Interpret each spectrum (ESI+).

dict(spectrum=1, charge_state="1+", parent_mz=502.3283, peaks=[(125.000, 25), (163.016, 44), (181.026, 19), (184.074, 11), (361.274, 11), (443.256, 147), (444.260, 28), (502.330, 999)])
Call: Tentative composition C26H49NO6P+. Elutes at 6.8 min.
Peak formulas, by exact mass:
- 502.330 C26H49NO6P+ precursor
- 443.256 C23H40O6P+
- 361.274 C23H37O3+
- 184.074 C5H15NO4P+
- 181.026 C5H10O5P+
- 163.016 C5H8O4P+
- 125.000 C2H6O4P+

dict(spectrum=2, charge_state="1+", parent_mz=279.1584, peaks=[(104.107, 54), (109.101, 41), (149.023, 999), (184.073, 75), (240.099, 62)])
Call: Tentatively Dibutyl phthalate, CCCCOC(=O)c1ccccc1C(=O)OCCCC or a related isomer (C16H22O4, [M+H]+). Elutes at 6.9 min.
Peak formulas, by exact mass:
- 149.023 C8H5O3+
- 109.101 C8H13+
Chance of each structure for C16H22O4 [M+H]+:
- Dibutyl phthalate, CCCCOC(=O)c1ccccc1C(=O)OCCCC, p=0.50
- Diisobutyl phthalate, CC(C)COC(=O)c1ccccc1C(=O)OCC(C)C, p=0.07
- MEHP, CCCCC(CC)COC(=O)c1ccccc1C(=O)O, p=0.05
- other, p=0.38

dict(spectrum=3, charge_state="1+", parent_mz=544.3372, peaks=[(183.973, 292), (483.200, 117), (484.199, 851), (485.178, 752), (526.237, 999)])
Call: The ion is C28H51NO7P+. A better scan would help confirm this. Some main peaks are unassigned, so the spectrum may be mixed. Elutes at 6.9 min.

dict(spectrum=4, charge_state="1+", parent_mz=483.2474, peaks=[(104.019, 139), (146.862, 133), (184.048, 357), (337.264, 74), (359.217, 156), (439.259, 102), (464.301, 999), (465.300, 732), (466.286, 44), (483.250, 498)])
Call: Tentative composition C23H41NaO7P+. Another ion of the same compound would help confirm this. Some main peaks are unassigned, so the spectrum may be mixed. Elutes at 7.0 min.

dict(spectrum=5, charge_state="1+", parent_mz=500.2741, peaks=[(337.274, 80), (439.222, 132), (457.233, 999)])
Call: A weak lead: LPE 18:2, C23H44NO7P, [M+Na]+. Elutes at 7.1 min.
Peak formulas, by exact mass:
- 457.233 C21H39NaO7P+
- 439.222 C21H37NaO6P+
- 337.274 C21H37O3+

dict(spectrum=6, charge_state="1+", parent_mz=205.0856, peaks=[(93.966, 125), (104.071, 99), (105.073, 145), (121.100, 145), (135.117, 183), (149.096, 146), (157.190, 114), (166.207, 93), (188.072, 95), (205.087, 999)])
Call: Tentative composition C12H13O3+. A better scan would help confirm this. Elutes at 7.1 min.

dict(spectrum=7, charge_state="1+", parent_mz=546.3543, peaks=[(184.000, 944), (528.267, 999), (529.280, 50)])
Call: The ion is C28H53NO7P+. A better scan would help confirm this. Elutes at 7.1 min.

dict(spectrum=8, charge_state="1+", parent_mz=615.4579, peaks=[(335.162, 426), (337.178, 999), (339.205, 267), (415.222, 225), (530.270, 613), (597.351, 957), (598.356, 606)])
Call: Tentative composition C36H64NaO6+. Elutes at 7.1 min.

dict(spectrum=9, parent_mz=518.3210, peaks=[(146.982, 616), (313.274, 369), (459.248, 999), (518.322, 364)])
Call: A weak lead: LPC 16:0, C24H50NO7P, [M+Na]+. Elutes at 7.2 min.
Peak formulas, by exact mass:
- 518.322 C24H50NNaO7P+ precursor
- 459.248 C21H41NaO7P+
- 313.274 C19H37O3+
- 146.982 C2H5NaO4P+

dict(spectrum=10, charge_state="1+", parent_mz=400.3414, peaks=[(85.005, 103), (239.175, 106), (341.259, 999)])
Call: Tentative composition C23H46NO4+. Elutes at 7.2 min.

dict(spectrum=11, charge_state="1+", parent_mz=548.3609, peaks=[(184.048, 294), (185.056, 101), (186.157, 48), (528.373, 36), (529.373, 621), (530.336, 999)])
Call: The ion is C28H53NO7P+. The selected precursor is its M+2 isotope peak. Elutes at 7.2 min.

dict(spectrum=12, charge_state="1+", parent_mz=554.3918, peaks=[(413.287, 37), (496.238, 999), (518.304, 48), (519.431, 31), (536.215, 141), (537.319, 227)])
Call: Tentative composition C26H57N3O7P+. A better scan would help confirm this. Some main peaks are unassigned, so the spectrum may be mixed. Elutes at 7.3 min.

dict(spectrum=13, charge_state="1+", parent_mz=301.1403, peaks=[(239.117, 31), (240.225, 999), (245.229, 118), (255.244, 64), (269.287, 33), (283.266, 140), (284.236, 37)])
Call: Tentative composition C16H22NaO4+. Elutes at 7.3 min.

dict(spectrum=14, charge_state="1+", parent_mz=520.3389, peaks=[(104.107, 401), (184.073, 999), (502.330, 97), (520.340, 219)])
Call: C26H51NO7P+; most likely C26H50NO7P as [M+H]+. No structure assigned. Elutes at 7.4 min.
Peak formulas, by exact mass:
- 520.340 C26H51NO7P+ precursor
- 502.330 C26H49NO6P+
- 184.073 C5H15NO4P+
- 104.107 C5H14NO+

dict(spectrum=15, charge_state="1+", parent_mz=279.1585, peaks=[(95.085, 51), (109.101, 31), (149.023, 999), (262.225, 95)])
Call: Tentatively Dibutyl phthalate, CCCCOC(=O)c1ccccc1C(=O)OCCCC or a related isomer (C16H22O4, [M+H]+). Class: Benzene and substituted derivatives. Elutes at 7.4 min.
Peak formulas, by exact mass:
- 149.023 C8H5O3+
- 95.085 C7H11+
Chance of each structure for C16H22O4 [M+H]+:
- Dibutyl phthalate, CCCCOC(=O)c1ccccc1C(=O)OCCCC, p=0.51
- Diisobutyl phthalate, CC(C)COC(=O)c1ccccc1C(=O)OCC(C)C, p=0.07
- MEHP, CCCCC(CC)COC(=O)c1ccccc1C(=O)O, p=0.05
- other, p=0.37

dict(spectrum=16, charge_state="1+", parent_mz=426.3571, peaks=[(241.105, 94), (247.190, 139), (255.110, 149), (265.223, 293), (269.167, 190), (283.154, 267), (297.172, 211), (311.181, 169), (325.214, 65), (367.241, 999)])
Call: Tentative composition C25H48NO4+. A better scan would help confirm this. Some main peaks are unassigned, so the spectrum may be mixed. Elutes at 7.5 min.

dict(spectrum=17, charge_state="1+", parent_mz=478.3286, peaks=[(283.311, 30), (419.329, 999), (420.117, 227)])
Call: The ion is C24H49NO6P+. A better scan would help confirm this. Elutes at 7.5 min.
Peak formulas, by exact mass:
- 419.329 C23H48O4P+

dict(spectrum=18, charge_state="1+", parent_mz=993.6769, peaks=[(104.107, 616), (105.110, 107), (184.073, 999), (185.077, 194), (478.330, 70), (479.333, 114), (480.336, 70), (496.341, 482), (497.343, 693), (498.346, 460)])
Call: Tentative composition C48H101N2O14P2+. The selected precursor is its M+2 isotope peak. Elutes at 7.5 min.

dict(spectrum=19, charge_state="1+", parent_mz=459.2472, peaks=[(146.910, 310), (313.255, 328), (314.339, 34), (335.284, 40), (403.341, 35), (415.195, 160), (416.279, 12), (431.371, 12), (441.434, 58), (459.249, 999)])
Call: Tentative composition C21H41NaO7P+. A better scan would help confirm this. Elutes at 7.6 min.

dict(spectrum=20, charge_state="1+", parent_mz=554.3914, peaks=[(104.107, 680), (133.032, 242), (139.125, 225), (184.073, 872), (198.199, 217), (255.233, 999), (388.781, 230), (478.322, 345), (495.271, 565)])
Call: Tentative composition C26H57N3O7P+. A better scan would help confirm this. Elutes at 7.7 min.
Peak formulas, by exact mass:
- 255.233 C16H31O2+
- 184.073 C5H15NO4P+
- 104.107 C5H14NO+

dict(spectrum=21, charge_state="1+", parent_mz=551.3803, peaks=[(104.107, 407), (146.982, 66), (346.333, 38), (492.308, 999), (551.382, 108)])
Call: Precursor loses C3H9N to 492.308. Low-mass fragments fit 104.107 C5H14NO+. Possible markers: 104.107 (choline). Formula: undetermined. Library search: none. Elutes at 7.7 min.

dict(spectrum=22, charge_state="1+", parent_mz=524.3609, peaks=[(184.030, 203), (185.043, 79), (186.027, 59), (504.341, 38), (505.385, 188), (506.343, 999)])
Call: The ion is C26H53NO7P+. The selected precursor is its M+2 isotope peak. Elutes at 7.7 min.

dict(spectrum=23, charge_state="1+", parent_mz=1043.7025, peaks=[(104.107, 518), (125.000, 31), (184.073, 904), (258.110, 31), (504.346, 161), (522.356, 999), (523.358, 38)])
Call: The ion is C52H105N2O14P2+. Class: Glycerophospholipids. Elutes at 7.8 min.
Peak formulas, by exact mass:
- 184.073 C5H15NO4P+
- 104.107 C5H14NO+

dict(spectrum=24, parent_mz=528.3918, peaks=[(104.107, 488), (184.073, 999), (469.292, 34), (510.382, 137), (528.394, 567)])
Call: Precursor loses H2O to 510.382. Low-mass fragments fit 104.107 C5H14NO+. Possible markers: 104.107 (choline). Formula: undetermined. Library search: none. Elutes at 7.8 min.

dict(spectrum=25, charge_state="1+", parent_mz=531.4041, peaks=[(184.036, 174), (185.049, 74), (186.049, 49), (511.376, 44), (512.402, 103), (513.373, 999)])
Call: Tentative composition C33H55O5+. A better scan would help confirm this. Some main peaks are unassigned, so the spectrum may be mixed. Elutes at 7.8 min.

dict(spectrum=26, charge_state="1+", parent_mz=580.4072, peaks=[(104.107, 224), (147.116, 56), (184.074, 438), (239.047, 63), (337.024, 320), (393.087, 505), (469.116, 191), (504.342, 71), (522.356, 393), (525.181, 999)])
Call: Tentative composition C28H59N3O7P+. A better scan would help confirm this. Some main peaks are unassigned, so the spectrum may be mixed. Elutes at 7.8 min.

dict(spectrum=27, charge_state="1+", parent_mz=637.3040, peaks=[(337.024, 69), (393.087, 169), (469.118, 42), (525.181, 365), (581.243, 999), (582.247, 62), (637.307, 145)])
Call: Tentative composition C33H51O8P2+. Another ion of the same compound would help confirm this. Elutes at 7.8 min.
Peak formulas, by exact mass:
- 637.307 C33H51O8P2+ precursor
- 581.243 C29H43O8P2+
- 525.181 C25H35O8P2+
- 469.118 C21H27O8P2+
- 393.087 C15H23O8P2+
- 337.024 C11H15O8P2+

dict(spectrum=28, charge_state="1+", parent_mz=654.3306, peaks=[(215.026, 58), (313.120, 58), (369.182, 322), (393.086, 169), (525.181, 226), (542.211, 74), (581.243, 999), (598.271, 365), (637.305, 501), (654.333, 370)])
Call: Tentative composition C33H54NO8P2+. Elutes at 7.8 min.
Peak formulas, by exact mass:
- 654.333 C33H54NO8P2+ precursor
- 637.305 C33H51O8P2+
- 598.271 C29H46NO8P2+
- 581.243 C29H43O8P2+
- 525.181 C25H35O8P2+
- 393.086 C15H23O8P2+
- 369.182 C19H30O5P+
- 313.120 C15H22O5P+

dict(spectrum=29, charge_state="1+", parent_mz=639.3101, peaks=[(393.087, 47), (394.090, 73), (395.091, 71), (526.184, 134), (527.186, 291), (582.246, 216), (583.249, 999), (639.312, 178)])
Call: Precursor loses C4H8 to 583.249. Tentative formulas, best first: C31H47N2O12+ 0.12. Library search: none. Elutes at 7.8 min.

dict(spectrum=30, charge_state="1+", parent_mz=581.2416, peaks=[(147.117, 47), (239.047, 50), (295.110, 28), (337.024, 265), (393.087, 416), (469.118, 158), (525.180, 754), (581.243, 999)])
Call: Precursor loses C4H8 to 525.180. Low-mass fragments fit 147.117 C11H15+. Tentative formulas, best first: C29H43O8P2+ 0.20. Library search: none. Elutes at 7.9 min.

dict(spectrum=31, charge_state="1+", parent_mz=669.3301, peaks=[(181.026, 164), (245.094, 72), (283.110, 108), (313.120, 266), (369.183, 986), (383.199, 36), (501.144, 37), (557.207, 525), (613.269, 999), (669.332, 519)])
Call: Precursor loses C4H8 to 613.269. Tentative formulas, best first: C34H55O9P2+ 0.17. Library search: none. Elutes at 8.2 min.

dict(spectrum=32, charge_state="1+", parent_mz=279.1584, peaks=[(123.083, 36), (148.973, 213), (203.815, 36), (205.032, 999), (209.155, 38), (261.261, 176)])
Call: The ion is C16H23O4+. A better scan would help confirm this. Some main peaks are unassigned, so the spectrum may be mixed. Elutes at 8.2 min.

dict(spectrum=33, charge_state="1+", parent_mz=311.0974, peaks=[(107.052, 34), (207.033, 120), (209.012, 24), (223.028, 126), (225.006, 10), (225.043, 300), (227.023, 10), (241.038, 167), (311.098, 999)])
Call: Reads as siloxane background ion. Elutes at 8.2 min.

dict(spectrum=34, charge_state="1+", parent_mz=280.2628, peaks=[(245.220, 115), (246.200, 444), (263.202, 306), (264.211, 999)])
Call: The ion is C18H34NO+. A better scan would help confirm this. Some main peaks are unassigned, so the spectrum may be mixed. Elutes at 8.3 min.

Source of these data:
Source: Homo sapiens
Acquired on: LTQ Velos ETD
Clinical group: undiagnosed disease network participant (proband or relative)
Method: LC-MS/MS lipidomics positive mode
Material: blood plasma
Dataset: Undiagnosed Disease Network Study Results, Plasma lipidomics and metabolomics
